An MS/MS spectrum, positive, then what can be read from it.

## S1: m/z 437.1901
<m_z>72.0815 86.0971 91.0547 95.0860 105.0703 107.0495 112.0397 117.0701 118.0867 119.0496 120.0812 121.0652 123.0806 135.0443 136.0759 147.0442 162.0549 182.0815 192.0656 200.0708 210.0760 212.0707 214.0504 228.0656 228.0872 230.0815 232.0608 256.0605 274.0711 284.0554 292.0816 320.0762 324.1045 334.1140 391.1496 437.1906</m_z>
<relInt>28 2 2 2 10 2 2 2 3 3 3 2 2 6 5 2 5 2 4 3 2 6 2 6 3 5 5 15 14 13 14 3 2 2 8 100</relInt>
Precursor loses C2H6O to 391.1496. Small ions: 136.0759 C8H10NO+, 123.0806 C8H11O+, 121.0652 C8H9O+, 120.0812 C8H10N+, 118.0867 C5H12NO2+, 117.0701 C9H9+, 112.0397 C5H6NO2+, 107.0495 C7H7O+, 105.0703 C8H9+, 95.0860 C7H11+, 91.0547 C7H7+, 86.0971 C5H12N+. Commonly read as 136.0759 (tyrosine immonium), though other structures fit. Formula: undetermined. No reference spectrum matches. Observed at 626 s.

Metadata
Species named by the depositors: Streptomyces
MS platform: Q Exactive
Genotype: wild type
Extract: methanol
Title: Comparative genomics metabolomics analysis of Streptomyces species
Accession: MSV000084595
